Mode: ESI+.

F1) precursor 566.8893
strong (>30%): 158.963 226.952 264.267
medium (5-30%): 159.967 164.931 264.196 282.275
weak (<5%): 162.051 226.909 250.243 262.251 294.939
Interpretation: Likely inorganic or metal-containing ion. Estimated probability 0.80. It comes off at 570 s.

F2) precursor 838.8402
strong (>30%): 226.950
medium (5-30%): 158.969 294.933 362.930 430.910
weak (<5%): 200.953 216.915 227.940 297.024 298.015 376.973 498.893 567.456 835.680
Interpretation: Likely salt cluster ion: C12H8O20F6Na11+. Estimated probability 0.89. It comes off at 614 s.

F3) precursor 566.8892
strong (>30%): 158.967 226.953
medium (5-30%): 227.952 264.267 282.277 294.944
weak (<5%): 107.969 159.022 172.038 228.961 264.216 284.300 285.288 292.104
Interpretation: Likely inorganic or metal-containing ion. Estimated probability 0.80. It comes off at 603 s.

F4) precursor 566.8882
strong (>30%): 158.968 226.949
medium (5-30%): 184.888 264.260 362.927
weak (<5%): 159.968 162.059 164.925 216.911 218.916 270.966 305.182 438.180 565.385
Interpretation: Likely inorganic or metal-containing ion. Estimated probability 0.80. It comes off at 572 s.

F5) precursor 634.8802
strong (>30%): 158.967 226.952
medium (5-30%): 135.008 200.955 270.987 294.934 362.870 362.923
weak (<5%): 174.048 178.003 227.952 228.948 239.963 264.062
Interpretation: Likely inorganic or metal-containing ion. Estimated probability 0.80. It comes off at 585 s.

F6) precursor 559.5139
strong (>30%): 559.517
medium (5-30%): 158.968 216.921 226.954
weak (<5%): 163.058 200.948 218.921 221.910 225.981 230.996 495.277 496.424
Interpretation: Likely inorganic or metal-containing ion. Estimated probability 0.80. It comes off at 589 s.

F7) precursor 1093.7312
strong (>30%): 204.089 264.263
medium (5-30%): 186.076 [C8H12NO4+] 187.075 [C12H11O2+] 200.955 205.090 226.945 282.280 [C18H36NO+] 366.141 [C14H24NO10+] 530.528 548.531 549.531 710.594 [C42H80NO7+] 722.565
Interpretation: [M+H]+ of C56H104N2O18; a weak lead is CCCCCCCCCCCCCC=CC(O)C(COC1OC(CO)C(OC2OC(CO)C(O)C(OC3OC(CO)C(O)C(O)C3NC(C)=O)C2O)C(O)C1O)NC(=O)CCCCCCCCCCCCCCCCC or something close to it. Class: Sphingolipids. Estimated probability 0.50. It comes off at 517 s.
Possible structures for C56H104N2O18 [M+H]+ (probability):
  GA2 d18:1/18:0, CCCCCCCCCCCCCC=CC(O)C(COC1OC(CO)C(OC2OC(CO)C(OC3OC(CO)C(O)C(O)C3NC(C)=O)C(O)C2O)C(O)C1O)NC(=O)CCCCCCCCCCCCCCCCC, p=0.30
  GA2 d18:0/18:1, CCCCCCC=CCCCCCCCCCC(=O)NC(COC1OC(CO)C(OC2OC(CO)C(OC3OC(CO)C(O)C(O)C3NC(C)=O)C(O)C2O)C(O)C1O)C(O)CCCCCCCCCCCCCCC, p=0.16
  CCCCCCCCCCCCCC=CC(O)C(COC1OC(CO)C(OC2OC(CO)C(O)C(OC3OC(CO)C(O)C(O)C3NC(C)=O)C2O)C(O)C1O)NC(=O)CCCCCCCCCCCCCCCCC, p=0.09
  none of these, p=0.45

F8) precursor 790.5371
strong (>30%): 184.073 [C5H15NO4P+] 226.949
medium (5-30%): 145.996 158.964 164.012 185.080 [C9H13O4+] 200.951 310.929 627.523 649.386 [C36H58O8P+ loss of C9H19N] 649.517 [C43H69O4+ loss of C2H8NO4P] 650.526 [C39H73NO4P+ loss of C6H4O4] 747.500 [C43H72O8P+ loss of C2H5N] 790.537 [precursor]
Interpretation: Tentative composition C45H77NO8P+. Class: Glycerophospholipids. Estimated probability 0.77. It comes off at 531 s.

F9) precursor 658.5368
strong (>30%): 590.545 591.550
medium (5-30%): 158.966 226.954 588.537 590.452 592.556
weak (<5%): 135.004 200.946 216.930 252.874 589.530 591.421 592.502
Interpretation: Likely inorganic or metal-containing ion. A better scan would help confirm this. Estimated probability 0.78. It comes off at 610 s.

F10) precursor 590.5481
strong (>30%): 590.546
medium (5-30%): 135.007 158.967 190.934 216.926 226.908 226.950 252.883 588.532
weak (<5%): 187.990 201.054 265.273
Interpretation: Likely inorganic or metal-containing ion. A better scan would help confirm this. Estimated probability 0.78. It comes off at 608 s.

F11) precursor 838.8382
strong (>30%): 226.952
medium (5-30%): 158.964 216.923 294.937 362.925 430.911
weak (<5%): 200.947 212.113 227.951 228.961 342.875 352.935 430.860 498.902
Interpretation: Likely salt cluster ion: C12H8O20F6Na11+. Estimated probability 0.89. It comes off at 583 s.

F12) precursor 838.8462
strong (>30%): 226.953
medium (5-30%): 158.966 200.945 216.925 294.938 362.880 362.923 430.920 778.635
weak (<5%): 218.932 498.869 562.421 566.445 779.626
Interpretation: Likely salt cluster ion: C12H8O20F6Na11+. Estimated probability 0.89. It comes off at 578 s.

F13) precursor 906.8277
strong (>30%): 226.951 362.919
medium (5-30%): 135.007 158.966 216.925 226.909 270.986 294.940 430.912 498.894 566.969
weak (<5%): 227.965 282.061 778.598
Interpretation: Likely salt cluster ion: C13H13O26Na14+. A better scan would help confirm this. Estimated probability 0.88. It comes off at 611 s.

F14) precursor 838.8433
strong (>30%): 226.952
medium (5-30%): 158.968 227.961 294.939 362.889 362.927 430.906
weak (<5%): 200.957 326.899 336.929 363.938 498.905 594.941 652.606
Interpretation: Likely salt cluster ion: C12H8O20F6Na11+. Estimated probability 0.89. It comes off at 587 s.

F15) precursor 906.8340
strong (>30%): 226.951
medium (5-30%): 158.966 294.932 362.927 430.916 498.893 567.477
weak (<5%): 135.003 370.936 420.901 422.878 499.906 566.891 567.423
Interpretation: Likely salt cluster ion: C13H9O22F6Na12+. A better scan would help confirm this. Estimated probability 0.78. It comes off at 608 s.

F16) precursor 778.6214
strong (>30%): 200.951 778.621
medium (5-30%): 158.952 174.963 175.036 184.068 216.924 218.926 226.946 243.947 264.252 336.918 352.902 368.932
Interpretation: Tentative composition C46H84NO8+. A better scan would help confirm this. It comes off at 577 s.

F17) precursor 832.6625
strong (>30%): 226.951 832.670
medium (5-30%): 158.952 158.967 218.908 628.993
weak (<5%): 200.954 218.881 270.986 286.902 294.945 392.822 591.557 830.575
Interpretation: The ion is C48H91NNaO8+. This ion alone may not settle the call. It comes off at 610 s.

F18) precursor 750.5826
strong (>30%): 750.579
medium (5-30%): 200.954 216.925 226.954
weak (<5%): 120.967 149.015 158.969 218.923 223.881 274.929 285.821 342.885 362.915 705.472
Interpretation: Tentative composition C44H80NO8+. A better scan would help confirm this. It comes off at 544 s.

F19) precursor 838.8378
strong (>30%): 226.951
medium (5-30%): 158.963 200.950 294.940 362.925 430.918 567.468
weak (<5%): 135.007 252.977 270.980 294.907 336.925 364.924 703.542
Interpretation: Likely salt cluster ion: C12H8O20F6Na11+. Estimated probability 0.89. It comes off at 602 s.

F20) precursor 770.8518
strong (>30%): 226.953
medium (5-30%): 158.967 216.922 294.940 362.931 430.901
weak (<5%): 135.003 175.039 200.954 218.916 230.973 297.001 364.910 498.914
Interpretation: Likely salt cluster ion: C11H7O18F6Na10+. Estimated probability 0.90. It comes off at 585 s.

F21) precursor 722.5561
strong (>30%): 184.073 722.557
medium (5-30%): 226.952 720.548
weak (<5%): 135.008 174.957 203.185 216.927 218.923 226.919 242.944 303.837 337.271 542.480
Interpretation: Candidate ion formulas, none certain: C39H82NO6P2+ (69% of fragment height). It comes off at 519 s.

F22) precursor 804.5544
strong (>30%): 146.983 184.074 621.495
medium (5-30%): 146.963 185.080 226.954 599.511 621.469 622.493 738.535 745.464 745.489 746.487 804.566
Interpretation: Likely formula C46H80NO9P ([M+H-H2O]+, ion C46H79NO8P+). It comes off at 510 s.

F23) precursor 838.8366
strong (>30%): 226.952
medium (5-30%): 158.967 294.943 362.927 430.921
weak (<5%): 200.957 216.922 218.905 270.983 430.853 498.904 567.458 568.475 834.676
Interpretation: Likely salt cluster ion: C12H8O20F6Na11+. Estimated probability 0.89. It comes off at 613 s.

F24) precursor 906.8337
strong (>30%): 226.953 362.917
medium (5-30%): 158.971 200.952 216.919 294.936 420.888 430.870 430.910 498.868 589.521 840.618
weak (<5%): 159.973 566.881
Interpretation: Likely salt cluster ion: C13H9O22F6Na12+. A better scan would help confirm this. Estimated probability 0.79. It comes off at 594 s.

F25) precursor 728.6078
strong (>30%): 264.266 [C18H34N+]
medium (5-30%): 216.916 226.953 252.272 252.888 265.271 282.276 548.537 [C36H70NO2+ loss of C6H12O6]
weak (<5%): 158.965 283.278 284.302 320.854 530.523 587.548
Interpretation: Probably HexCer 36:1;O2, C42H81NO8, as [M+H]+. A better scan would help confirm this. Estimated probability 0.71. It comes off at 544 s.

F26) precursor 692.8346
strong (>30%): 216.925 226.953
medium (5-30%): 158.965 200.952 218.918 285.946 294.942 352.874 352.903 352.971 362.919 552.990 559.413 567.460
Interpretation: Likely inorganic or metal-containing ion. Estimated probability 0.80. It comes off at 604 s.

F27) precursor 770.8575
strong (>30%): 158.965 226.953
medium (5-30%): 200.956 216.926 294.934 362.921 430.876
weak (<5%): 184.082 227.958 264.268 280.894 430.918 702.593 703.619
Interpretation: Likely salt cluster ion: C11H7O18F6Na10+. A better scan would help confirm this. Estimated probability 0.88. It comes off at 592 s.

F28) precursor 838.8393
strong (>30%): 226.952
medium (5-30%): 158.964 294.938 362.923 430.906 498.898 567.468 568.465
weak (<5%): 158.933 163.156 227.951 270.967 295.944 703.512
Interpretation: Likely salt cluster ion: C12H8O20F6Na11+. Estimated probability 0.89. It comes off at 606 s.

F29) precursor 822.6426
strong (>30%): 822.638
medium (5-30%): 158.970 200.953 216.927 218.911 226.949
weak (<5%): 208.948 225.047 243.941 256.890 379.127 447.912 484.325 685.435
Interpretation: Tentative composition C46H89NNaO9+. This ion alone may not settle the call. It comes off at 605 s.

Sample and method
Source given for the study: animalia
Instrument: maXis
Preparation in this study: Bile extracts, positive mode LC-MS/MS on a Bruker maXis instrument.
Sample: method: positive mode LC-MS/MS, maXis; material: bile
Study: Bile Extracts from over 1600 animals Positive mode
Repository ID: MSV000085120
